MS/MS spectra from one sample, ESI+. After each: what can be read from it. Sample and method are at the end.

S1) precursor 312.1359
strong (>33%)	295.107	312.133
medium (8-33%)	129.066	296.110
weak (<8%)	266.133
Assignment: C17H18N3O3+; most likely C17H17N3O3 as [M+H]+. No structure assigned. tR 689 s.
Peaks:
- 129.066 = C5H9N2O2+
- 295.107 = C17H15N2O3+ (NH3 lost)
- 312.133 = C17H18N3O3+ precursor

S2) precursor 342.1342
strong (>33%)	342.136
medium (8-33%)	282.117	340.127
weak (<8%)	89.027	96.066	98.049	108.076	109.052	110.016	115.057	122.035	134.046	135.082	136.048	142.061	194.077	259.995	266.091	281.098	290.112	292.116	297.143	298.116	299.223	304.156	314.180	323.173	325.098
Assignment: By mass alone: 122.035 C5H4N3O+. tR 563 s.

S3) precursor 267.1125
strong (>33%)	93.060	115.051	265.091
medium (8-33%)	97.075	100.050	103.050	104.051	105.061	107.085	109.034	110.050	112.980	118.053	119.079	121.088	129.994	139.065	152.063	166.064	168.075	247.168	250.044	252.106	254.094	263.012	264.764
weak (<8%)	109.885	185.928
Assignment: By mass alone: 107.085 C8H11+, 100.050 C3H6N3O+. tR 540 s.

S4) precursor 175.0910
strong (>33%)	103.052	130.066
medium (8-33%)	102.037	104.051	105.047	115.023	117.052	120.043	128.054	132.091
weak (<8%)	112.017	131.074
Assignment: Not annotated. tR 473 s.

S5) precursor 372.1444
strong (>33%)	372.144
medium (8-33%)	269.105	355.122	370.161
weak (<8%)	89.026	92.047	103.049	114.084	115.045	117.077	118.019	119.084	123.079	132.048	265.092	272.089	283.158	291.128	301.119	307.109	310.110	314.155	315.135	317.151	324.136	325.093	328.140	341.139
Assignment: Best ion formula, uncertain: C20H22NO6+. tR 546 s.

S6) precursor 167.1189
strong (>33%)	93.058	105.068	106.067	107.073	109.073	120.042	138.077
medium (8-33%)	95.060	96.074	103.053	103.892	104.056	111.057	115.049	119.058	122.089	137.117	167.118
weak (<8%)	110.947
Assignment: C9H15N2O+; most likely C9H14N2O as [M+H]+. No structure assigned. Much of the strong signal is not assigned to this ion. tR 650 s.

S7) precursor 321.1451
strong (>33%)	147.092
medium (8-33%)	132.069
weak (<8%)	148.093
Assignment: Formula candidates: C16H21N2O5+ (52% of fragment height). tR 482 s.

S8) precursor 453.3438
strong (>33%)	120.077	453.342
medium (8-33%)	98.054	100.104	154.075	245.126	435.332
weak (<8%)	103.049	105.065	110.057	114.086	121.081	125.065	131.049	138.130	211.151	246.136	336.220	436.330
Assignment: Formula candidates: C24H45N4O4+ (51% of fragment height). Losses from the precursor: H2O to 435.332. tR 500 s.

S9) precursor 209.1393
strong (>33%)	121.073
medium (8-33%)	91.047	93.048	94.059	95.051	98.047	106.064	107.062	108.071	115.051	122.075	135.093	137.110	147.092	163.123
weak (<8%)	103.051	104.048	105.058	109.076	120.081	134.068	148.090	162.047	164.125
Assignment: By mass alone: 163.123 C10H15N2+, 120.081 C8H10N+. tR 569 s.

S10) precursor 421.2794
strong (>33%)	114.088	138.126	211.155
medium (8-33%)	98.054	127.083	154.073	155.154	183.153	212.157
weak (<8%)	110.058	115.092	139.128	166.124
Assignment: Best ion formula, uncertain: C22H37N4O4+. tR 471 s.

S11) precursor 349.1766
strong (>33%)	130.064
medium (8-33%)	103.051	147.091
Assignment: Best ion formula, uncertain: C18H25N2O5+. tR 627 s.
Peaks:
- 103.051 = C3H7N2O2+
- 130.064 = C9H8N+

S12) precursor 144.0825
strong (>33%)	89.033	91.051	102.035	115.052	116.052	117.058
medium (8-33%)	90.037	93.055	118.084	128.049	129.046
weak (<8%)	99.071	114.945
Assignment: Losses from the precursor: C2H4 to 116.052, C3H6 to 102.035. tR 628 s.

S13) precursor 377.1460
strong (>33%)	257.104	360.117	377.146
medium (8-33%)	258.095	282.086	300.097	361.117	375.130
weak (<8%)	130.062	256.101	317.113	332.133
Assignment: Ion formula C17H21N4O6+; adduct and structure open. tR 545 s.

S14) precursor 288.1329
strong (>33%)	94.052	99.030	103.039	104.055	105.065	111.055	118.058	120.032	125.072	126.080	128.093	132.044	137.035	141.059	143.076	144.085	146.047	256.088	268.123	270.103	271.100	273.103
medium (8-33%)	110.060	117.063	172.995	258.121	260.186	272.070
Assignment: Losses from the precursor: CH2O to 258.121, C6H10O5 to 126.080. By mass alone: 125.072 C6H9N2O+, 105.065 C3H9N2O2+, 103.039 C4H7O3+. tR 492 s.

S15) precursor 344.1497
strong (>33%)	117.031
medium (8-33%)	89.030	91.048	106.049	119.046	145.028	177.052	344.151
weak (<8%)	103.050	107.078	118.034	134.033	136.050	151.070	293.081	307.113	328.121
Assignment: Ion formula C19H22NO5+; adduct and structure open. Much of the strong signal is not assigned to this ion. tR 689 s.

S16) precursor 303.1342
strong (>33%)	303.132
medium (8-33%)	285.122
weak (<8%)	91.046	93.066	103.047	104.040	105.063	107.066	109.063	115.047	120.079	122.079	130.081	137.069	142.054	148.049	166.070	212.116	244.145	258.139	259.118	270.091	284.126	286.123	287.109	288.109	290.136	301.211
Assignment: Best ion formula, uncertain: C16H19N2O4+. tR 602 s.
Peaks:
- 93.066 = C2H9N2O2+
- 285.122 = C16H17N2O3+ (H2O lost)
- 288.109 = C15H16N2O4+•
- 303.132 = C16H19N2O4+ precursor

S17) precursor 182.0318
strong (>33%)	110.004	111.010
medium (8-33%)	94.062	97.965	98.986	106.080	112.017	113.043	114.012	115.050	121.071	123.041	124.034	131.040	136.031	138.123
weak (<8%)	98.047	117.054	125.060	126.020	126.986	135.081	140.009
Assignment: By mass alone: 117.054 C5H9O3+, 115.050 C4H7N2O2+. tR 501 s.

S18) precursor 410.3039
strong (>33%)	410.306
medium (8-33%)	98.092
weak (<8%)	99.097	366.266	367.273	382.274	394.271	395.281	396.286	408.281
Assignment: C27H40NO2+; most likely C27H39NO2 as [M+H]+. No structure assigned. tR 709 s.

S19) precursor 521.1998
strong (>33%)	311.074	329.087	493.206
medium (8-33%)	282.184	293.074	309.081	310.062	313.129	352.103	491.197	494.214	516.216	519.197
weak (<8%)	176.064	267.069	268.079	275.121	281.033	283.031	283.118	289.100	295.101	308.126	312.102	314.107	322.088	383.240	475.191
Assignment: Losses from the precursor: CO to 493.206. tR 468 s.

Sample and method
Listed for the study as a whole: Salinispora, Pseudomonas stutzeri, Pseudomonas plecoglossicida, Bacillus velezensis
Mass spectrometer: micrOTOF-Q II
Preparation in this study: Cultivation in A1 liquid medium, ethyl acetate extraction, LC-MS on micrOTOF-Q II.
Study design: Marine bacterial isolates were grown in A1 liquid medium and extracted with ethyl acetate for molecular networking. The runs cover different isolates plus a medium control.
Material: culture extract
Medium: A1 liquid medium
Extract: ethyl acetate
Study: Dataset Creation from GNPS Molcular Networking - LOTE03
Tags: Marine, Bacteria
